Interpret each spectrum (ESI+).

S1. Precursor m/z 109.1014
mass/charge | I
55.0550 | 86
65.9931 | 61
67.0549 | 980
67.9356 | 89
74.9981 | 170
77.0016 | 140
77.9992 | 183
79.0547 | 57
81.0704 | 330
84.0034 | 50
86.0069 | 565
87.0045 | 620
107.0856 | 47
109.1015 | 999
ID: Composition C8H13+; not identified further. Observed at 20.2 min.

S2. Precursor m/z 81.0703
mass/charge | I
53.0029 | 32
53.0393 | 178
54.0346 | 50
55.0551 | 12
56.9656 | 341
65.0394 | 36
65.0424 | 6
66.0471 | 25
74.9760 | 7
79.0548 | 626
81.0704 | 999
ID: Neutral losses: C2H4 to 53.0393. Low-mass fragments fit 79.0548 C6H7+. Formula: undetermined. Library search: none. Observed at 20.2 min.

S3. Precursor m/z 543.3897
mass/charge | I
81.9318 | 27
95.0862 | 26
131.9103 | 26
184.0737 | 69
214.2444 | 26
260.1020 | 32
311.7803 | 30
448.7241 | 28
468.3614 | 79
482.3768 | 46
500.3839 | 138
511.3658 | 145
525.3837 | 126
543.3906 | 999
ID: Neutral losses: CH4O to 511.3658. Low-mass fragments fit 95.0862 C7H11+. Formula: undetermined. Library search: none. Observed at 20.3 min.

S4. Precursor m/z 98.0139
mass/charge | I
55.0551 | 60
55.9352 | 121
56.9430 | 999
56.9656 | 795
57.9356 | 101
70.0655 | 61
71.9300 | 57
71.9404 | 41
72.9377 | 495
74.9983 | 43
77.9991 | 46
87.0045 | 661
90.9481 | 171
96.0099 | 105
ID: Likely inorganic or metal-containing ion. (p = 0.80). Observed at 20.3 min.

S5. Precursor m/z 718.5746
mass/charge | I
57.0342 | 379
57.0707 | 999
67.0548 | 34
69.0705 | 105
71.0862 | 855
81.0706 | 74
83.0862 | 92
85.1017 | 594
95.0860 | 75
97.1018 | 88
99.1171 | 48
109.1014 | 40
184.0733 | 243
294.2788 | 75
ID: Ion C40H81NO7P+, likely [M+H]+ of C40H80NO7P; structure open. (p = 0.80). Observed at 20.3 min.
Peak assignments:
  m/z 184.0733 C5H15NO4P+
  m/z 109.1014 C8H13+
  m/z 99.1171 C7H15+
  m/z 97.1018 C7H13+
  m/z 95.0860 C7H11+
  m/z 85.1017 C6H13+
  m/z 83.0862 C6H11+
  m/z 81.0706 C6H9+
  m/z 71.0862 C5H11+
  m/z 69.0705 C5H9+
  m/z 57.0707 C4H9+
  m/z 57.0342 C3H5O+

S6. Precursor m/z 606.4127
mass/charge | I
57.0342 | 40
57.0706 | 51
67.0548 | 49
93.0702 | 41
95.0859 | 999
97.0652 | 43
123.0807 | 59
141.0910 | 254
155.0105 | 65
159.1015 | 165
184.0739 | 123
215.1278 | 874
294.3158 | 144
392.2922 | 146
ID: Ranked ion formulas (unconfirmed): C31H61NO8P+ (score 0.77, explains 88%). If right, neutral C31H60NO8P, [M+H]+. Under C31H61NO8P+: main product ions: 294.3158 C20H40N+, 215.1278 C11H19O4+, 184.0739 C5H15NO4P+, 159.1015 C8H15O3+, 155.0105 C3H8O5P+, 141.0910 C8H13O2+, 123.0807 C8H11O+, 97.0652 C6H9O+, 95.0859 C7H11+, 93.0702 C7H9+, 67.0548 C5H7+, 57.0706 C4H9+, 57.0342 C3H5O+. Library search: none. Observed at 20.3 min.

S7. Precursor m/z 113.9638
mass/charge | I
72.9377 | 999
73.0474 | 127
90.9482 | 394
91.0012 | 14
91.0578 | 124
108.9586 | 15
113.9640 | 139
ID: Probably not a sample metabolite as such: iron adduct ion, FeC2H4NO+. (p = 0.97). Observed at 20.3 min.

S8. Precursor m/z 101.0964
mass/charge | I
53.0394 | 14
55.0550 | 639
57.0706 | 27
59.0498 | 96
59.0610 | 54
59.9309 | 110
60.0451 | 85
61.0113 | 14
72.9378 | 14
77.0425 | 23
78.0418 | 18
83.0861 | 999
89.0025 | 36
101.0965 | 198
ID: Ion C6H13O+, likely [M+H]+ of C6H12O; structure open. (p = 0.73). Observed at 20.3 min.
Peak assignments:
  m/z 101.0965 precursor
  m/z 83.0861 C6H11+ (loss of H2O)
  m/z 59.0498 C3H7O+ (loss of C3H6)
  m/z 55.0550 C4H7+ (loss of C2H6O)

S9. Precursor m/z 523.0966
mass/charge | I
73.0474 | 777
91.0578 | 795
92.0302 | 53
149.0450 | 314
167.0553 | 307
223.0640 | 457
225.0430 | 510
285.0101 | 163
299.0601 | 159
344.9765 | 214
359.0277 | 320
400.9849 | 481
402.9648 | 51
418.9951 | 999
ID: Likely siloxane background ion. (p = 0.95). Observed at 20.4 min.

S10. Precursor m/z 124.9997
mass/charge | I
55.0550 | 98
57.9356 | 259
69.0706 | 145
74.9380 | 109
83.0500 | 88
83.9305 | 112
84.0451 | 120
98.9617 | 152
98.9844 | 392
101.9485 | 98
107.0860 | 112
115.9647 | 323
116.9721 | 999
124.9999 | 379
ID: Composition C2H6O4P+; not identified further. Possibly formed in the source. Observed at 20.4 min.

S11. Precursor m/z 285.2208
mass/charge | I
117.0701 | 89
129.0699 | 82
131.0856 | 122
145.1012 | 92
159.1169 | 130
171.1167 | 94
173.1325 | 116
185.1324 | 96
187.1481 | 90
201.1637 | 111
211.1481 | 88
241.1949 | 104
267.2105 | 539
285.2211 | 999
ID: Composition C20H29O+; not identified further. (p = 1.00). Observed at 20.4 min.
Peak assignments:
  m/z 285.2211 precursor
  m/z 211.1481 C16H19+ (loss of C4H10O)
  m/z 201.1637 C15H21+ (loss of C5H8O)
  m/z 187.1481 C14H19+ (loss of C6H10O)
  m/z 185.1324 C14H17+ (loss of C6H12O)
  m/z 173.1325 C13H17+ (loss of C7H12O)
  m/z 171.1167 C13H15+ (loss of C7H14O)
  m/z 159.1169 C12H15+ (loss of C8H14O)
  m/z 145.1012 C11H13+ (loss of C9H16O)
  m/z 131.0856 C10H11+ (loss of C10H18O)
  m/z 129.0699 C10H9+ (loss of C10H20O)
  m/z 117.0701 C9H9+ (loss of C11H20O)

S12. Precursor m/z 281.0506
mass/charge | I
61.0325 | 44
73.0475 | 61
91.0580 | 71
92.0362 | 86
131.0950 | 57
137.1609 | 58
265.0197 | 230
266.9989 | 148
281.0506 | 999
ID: Likely siloxane background ion. This scan alone may not settle the call. (p = 0.93). Observed at 20.4 min.

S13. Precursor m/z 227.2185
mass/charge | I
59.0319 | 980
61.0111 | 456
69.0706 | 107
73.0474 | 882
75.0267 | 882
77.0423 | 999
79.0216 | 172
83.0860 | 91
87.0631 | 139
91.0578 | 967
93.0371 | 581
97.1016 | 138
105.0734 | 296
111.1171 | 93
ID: Formula: undetermined. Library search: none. Observed at 20.4 min.

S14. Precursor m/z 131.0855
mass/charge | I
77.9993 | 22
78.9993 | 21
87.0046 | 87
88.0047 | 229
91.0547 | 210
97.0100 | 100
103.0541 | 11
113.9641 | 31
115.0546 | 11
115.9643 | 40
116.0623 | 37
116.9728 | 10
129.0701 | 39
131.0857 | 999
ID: Best ion formula, uncertain: C10H11+. Observed at 20.4 min.

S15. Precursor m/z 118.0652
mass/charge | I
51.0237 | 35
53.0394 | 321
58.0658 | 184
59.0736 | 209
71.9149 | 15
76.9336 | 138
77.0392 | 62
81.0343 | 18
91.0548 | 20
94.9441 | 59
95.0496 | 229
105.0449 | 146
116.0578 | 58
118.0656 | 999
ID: Composition C8H8N+; not identified further. Observed at 20.4 min.

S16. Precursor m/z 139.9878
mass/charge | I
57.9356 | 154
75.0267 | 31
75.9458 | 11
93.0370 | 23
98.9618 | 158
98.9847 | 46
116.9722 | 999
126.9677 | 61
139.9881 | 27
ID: Likely inorganic or metal-containing ion. (p = 0.80). Observed at 20.5 min.

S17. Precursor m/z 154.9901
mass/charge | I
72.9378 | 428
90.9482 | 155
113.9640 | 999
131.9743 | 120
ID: Likely inorganic or metal-containing ion. (p = 0.80). Observed at 20.5 min.

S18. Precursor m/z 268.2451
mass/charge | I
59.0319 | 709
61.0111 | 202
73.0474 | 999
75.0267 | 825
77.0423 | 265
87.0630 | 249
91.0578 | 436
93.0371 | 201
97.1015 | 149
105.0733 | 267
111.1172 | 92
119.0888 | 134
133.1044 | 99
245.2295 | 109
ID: Formula: undetermined. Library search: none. Observed at 20.6 min.

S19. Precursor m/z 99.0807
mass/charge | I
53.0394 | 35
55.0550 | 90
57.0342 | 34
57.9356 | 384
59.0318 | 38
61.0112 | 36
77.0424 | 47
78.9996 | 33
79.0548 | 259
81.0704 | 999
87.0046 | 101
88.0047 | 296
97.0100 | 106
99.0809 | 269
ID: Ion C6H11O+, likely [M+H]+ of C6H10O; structure open. Observed at 20.6 min.

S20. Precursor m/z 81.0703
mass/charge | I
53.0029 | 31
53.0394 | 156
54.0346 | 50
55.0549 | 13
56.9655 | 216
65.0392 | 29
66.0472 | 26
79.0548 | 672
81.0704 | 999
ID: Neutral losses: C2H4 to 53.0394. Low-mass fragments fit 79.0548 C6H7+. Formula: undetermined. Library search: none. Observed at 20.6 min.

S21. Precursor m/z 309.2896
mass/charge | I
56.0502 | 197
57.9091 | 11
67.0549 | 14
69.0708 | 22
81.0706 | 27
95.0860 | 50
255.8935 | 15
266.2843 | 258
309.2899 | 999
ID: Best ion formula, uncertain: C19H37N2O+. (p = 0.68). Observed at 20.6 min.
Peak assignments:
  m/z 309.2899 precursor
  m/z 266.2843 C18H36N+ (loss of HNCO)
  m/z 95.0860 C7H11+
  m/z 81.0706 C6H9+
  m/z 69.0708 C5H9+
  m/z 67.0549 C5H7+
  m/z 56.0502 C3H6N+

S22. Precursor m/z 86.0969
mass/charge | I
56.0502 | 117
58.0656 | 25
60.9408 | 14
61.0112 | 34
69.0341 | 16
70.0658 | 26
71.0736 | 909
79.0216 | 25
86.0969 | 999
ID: Best ion formula, uncertain: C5H12N+. (p = 0.84). Observed at 20.6 min.
Ranked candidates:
  n,n,n-trimethylethenaminium, C=C[N+](C)(C)C as [M]+, p=17%
  diethyl(methanidylidene)azanium, [CH-]=[N+](CC)CC as [M+H]+, p=7%
  N-ethenyl-N-methylethanamine, C=CN(C)CC as [M+H]+, p=3%
  not listed, p=73%
Peak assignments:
  m/z 86.0969 precursor
  m/z 56.0502 C3H6N+ (loss of C2H6)

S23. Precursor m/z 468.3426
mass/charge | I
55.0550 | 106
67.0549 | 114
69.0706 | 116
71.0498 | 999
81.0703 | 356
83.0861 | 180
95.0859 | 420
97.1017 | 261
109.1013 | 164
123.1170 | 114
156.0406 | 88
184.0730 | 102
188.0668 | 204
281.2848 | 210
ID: Best ion formula, uncertain: C25H46N3O5+. (p = 0.65). Observed at 20.6 min.
Peak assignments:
  m/z 281.2848 C19H37O+ (loss of C6H9N3O4)
  m/z 188.0668 C6H10N3O4+
  m/z 184.0730 C7H10N3O3+
  m/z 156.0406 C5H6N3O3+
  m/z 123.1170 C9H15+
  m/z 109.1013 C8H13+
  m/z 97.1017 C7H13+
  m/z 95.0859 C7H11+
  m/z 83.0861 C6H11+
  m/z 81.0703 C6H9+
  m/z 71.0498 C4H7O+
  m/z 69.0706 C5H9+
  m/z 67.0549 C5H7+
  m/z 55.0550 C4H7+

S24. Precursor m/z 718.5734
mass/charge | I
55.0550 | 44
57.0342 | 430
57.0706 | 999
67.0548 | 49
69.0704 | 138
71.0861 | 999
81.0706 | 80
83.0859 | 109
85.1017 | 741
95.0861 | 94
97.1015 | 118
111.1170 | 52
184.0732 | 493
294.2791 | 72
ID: Ion C40H81NO7P+, likely [M+H]+ of C40H80NO7P; structure open. (p = 0.80). Observed at 20.7 min.
Peak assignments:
  m/z 184.0732 C5H15NO4P+
  m/z 111.1170 C8H15+
  m/z 97.1015 C7H13+
  m/z 95.0861 C7H11+
  m/z 85.1017 C6H13+
  m/z 83.0859 C6H11+
  m/z 81.0706 C6H9+
  m/z 71.0861 C5H11+
  m/z 69.0704 C5H9+
  m/z 67.0548 C5H7+
  m/z 57.0706 C4H9+
  m/z 57.0342 C3H5O+
  m/z 55.0550 C4H7+

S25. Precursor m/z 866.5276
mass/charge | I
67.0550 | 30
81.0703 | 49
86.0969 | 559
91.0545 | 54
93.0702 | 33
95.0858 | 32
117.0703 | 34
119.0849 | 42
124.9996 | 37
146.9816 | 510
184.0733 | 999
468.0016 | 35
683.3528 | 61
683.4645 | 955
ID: Low-mass fragments fit 91.0545 C7H7+, 86.0969 C5H12N+. Formula: undetermined. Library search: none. Observed at 20.7 min.

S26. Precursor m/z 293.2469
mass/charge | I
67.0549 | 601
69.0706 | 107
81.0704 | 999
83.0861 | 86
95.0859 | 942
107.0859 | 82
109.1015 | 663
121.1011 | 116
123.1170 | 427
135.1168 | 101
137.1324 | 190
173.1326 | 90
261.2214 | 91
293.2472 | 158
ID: Tentatively the lipid FA 18:3 methyl ester (C19H32O2, [M+H]+). (p = 0.84). Observed at 20.7 min.
Peak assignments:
  m/z 293.2472 precursor
  m/z 261.2214 C18H29O+ (loss of CH4O)
  m/z 137.1324 C10H17+ (loss of C9H16O2)
  m/z 135.1168 C10H15+ (loss of C9H18O2)
  m/z 123.1170 C9H15+ (loss of C10H18O2)
  m/z 121.1011 C9H13+ (loss of C10H20O2)
  m/z 109.1015 C8H13+ (loss of C11H20O2)
  m/z 107.0859 C8H11+ (loss of C11H22O2)
  m/z 95.0859 C7H11+ (loss of C12H22O2)
  m/z 83.0861 C6H11+
  m/z 81.0704 C6H9+
  m/z 69.0706 C5H9+
  m/z 67.0549 C5H7+

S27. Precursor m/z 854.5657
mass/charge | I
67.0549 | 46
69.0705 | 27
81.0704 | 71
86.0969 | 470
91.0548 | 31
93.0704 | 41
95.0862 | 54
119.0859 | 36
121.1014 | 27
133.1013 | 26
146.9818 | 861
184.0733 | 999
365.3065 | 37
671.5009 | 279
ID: Low-mass fragments fit 95.0862 C7H11+, 86.0969 C5H12N+, 81.0704 C6H9+. Formula: undetermined. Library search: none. Observed at 20.7 min.

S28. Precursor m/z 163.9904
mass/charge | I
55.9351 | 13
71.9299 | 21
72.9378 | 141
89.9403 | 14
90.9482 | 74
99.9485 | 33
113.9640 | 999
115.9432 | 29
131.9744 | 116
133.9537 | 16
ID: Likely inorganic or metal-containing ion. (p = 0.80). Observed at 20.8 min.

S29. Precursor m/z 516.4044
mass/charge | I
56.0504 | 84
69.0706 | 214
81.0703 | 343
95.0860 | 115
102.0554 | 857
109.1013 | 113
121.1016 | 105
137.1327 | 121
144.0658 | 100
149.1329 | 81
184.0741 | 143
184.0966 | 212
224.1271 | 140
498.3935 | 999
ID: Composition C32H54NO4+; not identified further. (p = 0.97). Observed at 20.8 min.
Peak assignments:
  m/z 184.0966 C9H14NO3+
  m/z 184.0741 C9H12O4+•
  m/z 149.1329 C11H17+
  m/z 144.0658 C6H10NO3+
  m/z 137.1327 C10H17+
  m/z 121.1016 C9H13+
  m/z 109.1013 C8H13+
  m/z 102.0554 C4H8NO2+
  m/z 95.0860 C7H11+
  m/z 81.0703 C6H9+
  m/z 69.0706 C5H9+
  m/z 56.0504 C3H6N+

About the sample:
Sample origin: Caenorhabditis elegans
Instrument: Q Exactive HF
Preparation in this study: Methanol extraction of lyophilized worm pellets or spent medium; Vanquish UHPLC, Hypersil GOLD C18, water-acetonitrile with 0.1% formic acid; Q Exactive HF, positive mode, MS2 acquisition.
Method: MS2 acquisition: top5
Material: worm body (endo-metabolome)
Genotype: wild type (N2)
Data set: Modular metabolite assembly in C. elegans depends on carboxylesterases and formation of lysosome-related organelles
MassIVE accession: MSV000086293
